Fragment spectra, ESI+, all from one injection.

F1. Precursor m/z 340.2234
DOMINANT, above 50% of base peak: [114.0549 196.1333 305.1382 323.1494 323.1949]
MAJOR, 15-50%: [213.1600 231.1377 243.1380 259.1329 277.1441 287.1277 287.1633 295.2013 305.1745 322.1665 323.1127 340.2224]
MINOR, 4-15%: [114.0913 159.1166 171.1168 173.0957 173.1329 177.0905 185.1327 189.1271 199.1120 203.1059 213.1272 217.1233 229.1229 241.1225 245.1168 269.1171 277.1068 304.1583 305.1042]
Ion formula probably C17H30N3O4+. This scan alone may not settle the call. RT = 283 s

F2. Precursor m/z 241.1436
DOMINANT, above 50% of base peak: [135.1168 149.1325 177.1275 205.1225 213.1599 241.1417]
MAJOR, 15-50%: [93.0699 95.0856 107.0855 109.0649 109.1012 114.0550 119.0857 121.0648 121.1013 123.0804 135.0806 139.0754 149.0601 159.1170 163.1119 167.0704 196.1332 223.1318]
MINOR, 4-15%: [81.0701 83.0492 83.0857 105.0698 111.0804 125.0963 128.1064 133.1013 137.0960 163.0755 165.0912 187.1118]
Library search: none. Formula: undetermined. Mass differences fit H2O to 223.1318, 2 H2O to 205.1225, CH2O2 + H2O to 177.1275, C6H10O4 to 95.0856. By mass alone: 167.0704 C9H11O3+, 165.0912 C10H13O2+, 163.1119 C11H15O+, 149.1325 C11H17+, 139.0754 C8H11O2+, 137.0960 C9H13O+, 135.1168 C10H15+, 135.0806 C9H11O+, 133.1013 C10H13+, 125.0963 C8H13O+, 123.0804 C8H11O+, 121.1013 C9H13+, 121.0648 C8H9O+, 119.0857 C9H11+, 111.0804 C7H11O+, 109.1012 C8H13+, 109.0649 C7H9O+, 107.0855 C8H11+, 105.0698 C8H9+, 95.0856 C7H11+, 93.0699 C7H9+, 83.0857 C6H11+, 83.0492 C5H7O+, 81.0701 C6H9+. RT = 276 s

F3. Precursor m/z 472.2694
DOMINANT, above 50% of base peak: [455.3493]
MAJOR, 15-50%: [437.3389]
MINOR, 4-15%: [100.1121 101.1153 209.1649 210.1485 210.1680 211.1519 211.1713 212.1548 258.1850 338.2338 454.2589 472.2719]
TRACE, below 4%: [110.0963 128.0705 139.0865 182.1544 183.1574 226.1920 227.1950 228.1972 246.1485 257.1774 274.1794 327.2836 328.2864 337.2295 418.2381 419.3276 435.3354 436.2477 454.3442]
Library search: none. Formula: undetermined. Mass differences fit H2O to 454.2589. By mass alone: 100.1121 C6H14N+. RT = 280 s

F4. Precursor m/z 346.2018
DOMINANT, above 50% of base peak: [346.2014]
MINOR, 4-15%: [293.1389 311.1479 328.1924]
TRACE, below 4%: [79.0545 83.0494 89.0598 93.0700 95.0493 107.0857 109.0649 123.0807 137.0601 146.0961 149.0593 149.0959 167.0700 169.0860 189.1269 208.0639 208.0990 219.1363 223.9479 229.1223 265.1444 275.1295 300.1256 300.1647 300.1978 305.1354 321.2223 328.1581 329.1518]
Ion formula probably C20H28NO4+. RT = 275 s

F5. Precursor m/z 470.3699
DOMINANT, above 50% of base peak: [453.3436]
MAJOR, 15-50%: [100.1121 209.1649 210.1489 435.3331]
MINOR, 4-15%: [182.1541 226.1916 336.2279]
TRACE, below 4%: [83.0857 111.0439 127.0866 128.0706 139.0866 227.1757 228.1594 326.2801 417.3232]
[M+NH4]+ of C24H44N4O4; best candidate, uncertain: O=C1CCCCC(=O)NCCCCCCNC(=O)CCCCC(=O)NCCCCCCN1. Estimated probability 0.68. RT = 282 s.
Peaks: 100.1121 = C6H14N+; 182.1541 = C11H20NO+; 209.1649 = C12H21N2O+; 210.1489 = C12H20NO2+; 226.1916 = C12H24N3O+; 435.3331 = C24H43N4O3+ loss of H2O + NH3; 453.3436 = C24H45N4O4+ loss of NH3
Ranked candidates for C24H44N4O4 [M+NH4]+: 0.68 O=C1CCCCC(=O)NCCCCCCNC(=O)CCCCC(=O)NCCCCCCN1; 0.32 other

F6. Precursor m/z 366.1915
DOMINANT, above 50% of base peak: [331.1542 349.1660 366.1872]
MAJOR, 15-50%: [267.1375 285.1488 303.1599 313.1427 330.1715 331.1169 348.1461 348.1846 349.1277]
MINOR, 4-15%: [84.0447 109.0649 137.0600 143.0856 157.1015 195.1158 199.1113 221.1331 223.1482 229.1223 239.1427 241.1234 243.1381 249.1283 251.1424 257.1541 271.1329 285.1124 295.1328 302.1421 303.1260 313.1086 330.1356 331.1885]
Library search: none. Formula: undetermined. Mass differences fit H2O + NH3 to 331.1542. By mass alone: 157.1015 C12H13+, 143.0856 C11H11+, 137.0600 C8H9O2+, 109.0649 C7H9O+, 84.0447 C4H6NO+. RT = 276 s

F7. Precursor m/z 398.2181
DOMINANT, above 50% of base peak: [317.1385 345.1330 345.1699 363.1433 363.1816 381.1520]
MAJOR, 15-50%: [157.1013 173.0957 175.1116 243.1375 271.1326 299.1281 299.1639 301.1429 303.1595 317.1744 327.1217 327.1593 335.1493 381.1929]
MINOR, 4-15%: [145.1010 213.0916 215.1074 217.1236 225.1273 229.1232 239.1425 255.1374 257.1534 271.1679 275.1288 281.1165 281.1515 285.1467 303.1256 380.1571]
Ion formula probably C20H32NO7+. This scan alone may not settle the call. RT = 283 s

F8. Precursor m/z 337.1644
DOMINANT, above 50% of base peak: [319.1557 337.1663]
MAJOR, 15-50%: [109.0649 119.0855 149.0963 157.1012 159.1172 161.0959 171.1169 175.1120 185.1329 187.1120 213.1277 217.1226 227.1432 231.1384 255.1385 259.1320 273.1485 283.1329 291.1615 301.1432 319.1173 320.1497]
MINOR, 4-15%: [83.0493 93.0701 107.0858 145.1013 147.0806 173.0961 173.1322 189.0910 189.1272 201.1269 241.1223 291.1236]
Likely formula C18H24O6 ([M+H]+, ion C18H25O6+). Estimated probability 0.91. RT = 283 s.
Peaks: 83.0493 = C5H7O+; 93.0701 = C7H9+; 107.0858 = C8H11+; 109.0649 = C7H9O+; 119.0855 = C9H11+; 145.1013 = C11H13+; 147.0806 = C10H11O+; 149.0963 = C10H13O+; 157.1012 = C12H13+; 159.1172 = C12H15+; 161.0959 = C11H13O+; 171.1169 = C13H15+; 173.0961 = C12H13O+; 173.1322 = C13H17+; 175.1120 = C12H15O+; 185.1329 = C14H17+; 187.1120 = C13H15O+; 189.0910 = C12H13O2+; 189.1272 = C13H17O+; 201.1269 = C14H17O+; 213.1277 = C15H17O+; 217.1226 = C14H17O2+; 227.1432 = C16H19O+; 231.1384 = C15H19O2+; 241.1223 = C16H17O2+ loss of C2H8O4; 255.1385 = C17H19O2+ loss of CH6O4; 259.1320 = C16H19O3+ loss of C2H6O3; 273.1485 = C17H21O3+ loss of CH2O2 + H2O; 283.1329 = C18H19O3+ loss of 3 H2O; 291.1236 = C16H19O5+ loss of C2H6O; 301.1432 = C18H21O4+ loss of 2 H2O; 337.1663 = C18H25O6+ precursor

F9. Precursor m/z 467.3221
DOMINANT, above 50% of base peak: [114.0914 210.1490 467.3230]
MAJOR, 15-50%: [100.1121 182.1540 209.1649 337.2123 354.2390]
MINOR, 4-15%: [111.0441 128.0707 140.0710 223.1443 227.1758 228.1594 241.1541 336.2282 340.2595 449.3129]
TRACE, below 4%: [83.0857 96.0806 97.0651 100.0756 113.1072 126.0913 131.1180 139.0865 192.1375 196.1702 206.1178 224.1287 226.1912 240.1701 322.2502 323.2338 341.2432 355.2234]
Likely formula C24H42N4O5 ([M+H]+, ion C24H43N4O5+). Estimated probability 0.82. RT = 282 s.
Peaks: 100.1121 = C6H14N+; 111.0441 = C6H7O2+; 114.0914 = C6H12NO+; 128.0707 = C6H10NO2+; 140.0710 = C7H10NO2+; 182.1540 = C11H20NO+; 209.1649 = C12H21N2O+; 210.1490 = C12H20NO2+; 223.1443 = C12H19N2O2+; 227.1758 = C12H23N2O2+; 228.1594 = C12H22NO3+; 241.1541 = C12H21N2O3+; 336.2282 = C18H30N3O3+; 337.2123 = C18H29N2O4+; 340.2595 = C18H34N3O3+; 354.2390 = C18H32N3O4+; 449.3129 = C24H41N4O4+ loss of H2O; 467.3230 = C24H43N4O5+ precursor

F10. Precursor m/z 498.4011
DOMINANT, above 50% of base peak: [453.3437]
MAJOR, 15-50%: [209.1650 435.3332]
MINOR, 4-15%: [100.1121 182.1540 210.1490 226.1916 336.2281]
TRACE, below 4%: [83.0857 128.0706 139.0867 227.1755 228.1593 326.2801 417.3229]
Ion formula probably C25H56NO8+. The call may need more than this one scan. Estimated probability 0.58. RT = 281 s.
Peaks: 182.1540 = C11H20NO+; 210.1490 = C12H20NO2+; 435.3332 = C23H47O7+ loss of C2H9NO; 453.3437 = C23H49O8+ loss of C2H7N
Ranked candidates for C25H52O8 [M+NH4]+: 0.35 CCCCCCCCCCCOCCOCCOCCOCCOCCOCCOCCO; 0.65 other

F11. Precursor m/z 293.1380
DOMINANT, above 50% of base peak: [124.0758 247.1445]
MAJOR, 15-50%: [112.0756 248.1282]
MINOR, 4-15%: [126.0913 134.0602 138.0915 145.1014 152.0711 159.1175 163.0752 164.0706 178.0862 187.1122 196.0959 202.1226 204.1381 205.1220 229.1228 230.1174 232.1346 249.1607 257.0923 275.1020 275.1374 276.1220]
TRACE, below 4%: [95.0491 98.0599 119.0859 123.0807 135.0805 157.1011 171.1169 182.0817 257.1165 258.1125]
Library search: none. Formula: undetermined. By mass alone: 126.0913 C7H12NO+, 124.0758 C7H10NO+, 112.0756 C6H10NO+. RT = 281 s

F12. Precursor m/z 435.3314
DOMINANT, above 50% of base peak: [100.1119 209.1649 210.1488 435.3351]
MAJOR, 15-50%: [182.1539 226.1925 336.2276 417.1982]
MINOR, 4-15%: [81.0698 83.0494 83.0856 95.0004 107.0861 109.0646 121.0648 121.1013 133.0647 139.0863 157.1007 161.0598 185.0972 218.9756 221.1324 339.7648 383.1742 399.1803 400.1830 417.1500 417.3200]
Ion formula probably C24H43N4O3+. This scan alone may not settle the call. Estimated probability 0.69. RT = 282 s.
Peaks: 81.0698 = C6H9+; 83.0494 = C5H7O+; 83.0856 = C6H11+; 100.1119 = C6H14N+; 107.0861 = C8H11+; 109.0646 = C7H9O+; 121.0648 = C8H9O+; 121.1013 = C9H13+; 133.0647 = C9H9O+; 139.0863 = C7H11N2O+; 157.1007 = C12H13+; 161.0598 = C10H9O2+; 182.1539 = C11H20NO+; 209.1649 = C12H21N2O+; 210.1488 = C12H20NO2+; 221.1324 = C17H17+; 336.2276 = C18H30N3O3+ loss of C6H13N; 435.3351 = C24H43N4O3+ precursor

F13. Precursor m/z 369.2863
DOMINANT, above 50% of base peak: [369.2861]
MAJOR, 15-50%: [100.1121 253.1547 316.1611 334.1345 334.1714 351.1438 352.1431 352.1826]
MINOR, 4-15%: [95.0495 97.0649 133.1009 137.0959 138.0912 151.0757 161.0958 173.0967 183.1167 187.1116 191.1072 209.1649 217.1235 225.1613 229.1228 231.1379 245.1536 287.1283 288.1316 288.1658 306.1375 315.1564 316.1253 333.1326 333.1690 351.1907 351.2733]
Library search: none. Formula: undetermined. By mass alone: 151.0757 C9H11O2+, 138.0912 C8H12NO+, 137.0959 C9H13O+, 133.1009 C10H13+, 100.1121 C6H14N+, 97.0649 C6H9O+, 95.0495 C6H7O+. RT = 279 s

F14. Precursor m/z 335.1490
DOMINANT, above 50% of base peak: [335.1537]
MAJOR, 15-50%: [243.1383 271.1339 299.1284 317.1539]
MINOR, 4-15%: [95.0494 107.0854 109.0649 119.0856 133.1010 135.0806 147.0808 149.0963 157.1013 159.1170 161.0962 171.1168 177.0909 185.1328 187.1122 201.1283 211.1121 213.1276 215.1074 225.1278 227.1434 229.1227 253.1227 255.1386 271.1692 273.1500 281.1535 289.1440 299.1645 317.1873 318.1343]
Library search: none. Formula: undetermined. Mass differences fit 2 H2O to 299.1284, CH2O2 to 289.1440, CH2O2 + H2O to 271.1339, C6H8O6 to 159.1170. By mass alone: 171.1168 C13H15+, 159.1170 C12H15+, 157.1013 C12H13+, 149.0963 C10H13O+, 135.0806 C9H11O+, 133.1010 C10H13+, 119.0856 C9H11+, 109.0649 C7H9O+, 107.0854 C8H11+, 95.0494 C6H7O+. RT = 274 s

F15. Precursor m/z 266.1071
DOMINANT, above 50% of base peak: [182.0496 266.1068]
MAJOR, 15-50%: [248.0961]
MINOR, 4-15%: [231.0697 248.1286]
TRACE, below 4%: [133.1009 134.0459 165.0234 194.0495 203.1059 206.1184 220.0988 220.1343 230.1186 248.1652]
Likely CSc1nc(NCC=C(C)CO)c2[nH]cnc2n1 (C11H15N5OS, [M+H]+). Likely class: Imidazopyrimidines. Estimated probability 0.79. RT = 284 s.
Peaks: 182.0496 = C6H8N5S+ (piece *Nc1nc(SC)nc2nc[nH]c12); 231.0697 = C11H11N4S+ loss of H2O + NH3; 248.0961 = C11H14N5S+ loss of H2O; 266.1068 = C11H16N5OS+ precursor
Ranked candidates for C11H15N5OS [M+H]+: 0.79 CSc1nc(NCC=C(C)CO)c2[nH]cnc2n1; 0.21 other

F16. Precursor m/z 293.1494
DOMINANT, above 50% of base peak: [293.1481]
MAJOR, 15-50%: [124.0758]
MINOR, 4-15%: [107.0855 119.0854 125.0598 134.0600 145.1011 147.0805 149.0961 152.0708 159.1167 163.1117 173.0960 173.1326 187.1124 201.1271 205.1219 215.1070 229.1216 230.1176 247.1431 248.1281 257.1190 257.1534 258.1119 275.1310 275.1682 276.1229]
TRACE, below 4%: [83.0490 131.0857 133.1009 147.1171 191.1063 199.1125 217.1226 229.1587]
Likely formula C15H20N2O4 ([M+H]+, ion C15H21N2O4+). Estimated probability 0.84. RT = 278 s.
Peaks: 83.0490 = C5H7O+; 107.0855 = C8H11+; 119.0854 = C9H11+; 124.0758 = C7H10NO+; 125.0598 = C7H9O2+; 131.0857 = C10H11+; 133.1009 = C10H13+; 134.0600 = C8H8NO+; 145.1011 = C11H13+; 147.0805 = C10H11O+; 147.1171 = C11H15+; 149.0961 = C10H13O+; 152.0708 = C8H10NO2+; 159.1167 = C12H15+; 163.1117 = C11H15O+; 173.0960 = C12H13O+; 173.1326 = C13H17+; 187.1124 = C13H15O+; 191.1063 = C12H15O2+; 199.1125 = C14H15O+ loss of CH6N2O3; 201.1271 = C14H17O+ loss of CH4N2O3; 205.1219 = C13H17O2+ loss of C2H4N2O2; 215.1070 = C14H15O2+ loss of CH6N2O2; 217.1226 = C14H17O2+ loss of CH4N2O2; 230.1176 = C14H16NO2+ loss of CH5NO2; 247.1431 = C14H19N2O2+ loss of CH2O2; 248.1281 = C14H18NO3+ loss of CH3NO; 258.1119 = C15H16NO3+ loss of H2O + NH3; 276.1229 = C15H18NO4+ loss of NH3; 293.1481 = C15H21N2O4+ precursor
Ranked candidates for C15H20N2O4 [M+H]+: 0.16 Bripiodionen, CC(C)C1OC(=C2C(=O)C(CC(N)=O)N=C2O)C=CC1C; 0.84 other

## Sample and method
Source given for the study: environmental samples
Mass spectrometer: Q Exactive
Preparation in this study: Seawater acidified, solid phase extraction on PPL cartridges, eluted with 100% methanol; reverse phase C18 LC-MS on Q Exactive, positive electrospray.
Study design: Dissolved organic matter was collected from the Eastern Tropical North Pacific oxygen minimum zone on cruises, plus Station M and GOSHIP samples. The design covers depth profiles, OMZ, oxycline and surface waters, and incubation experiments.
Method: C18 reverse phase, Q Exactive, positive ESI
Extract: solid phase extraction (PPL), methanol
Material: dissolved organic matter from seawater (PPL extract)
Project: Lab ETNP 2017 and 2018
MassIVE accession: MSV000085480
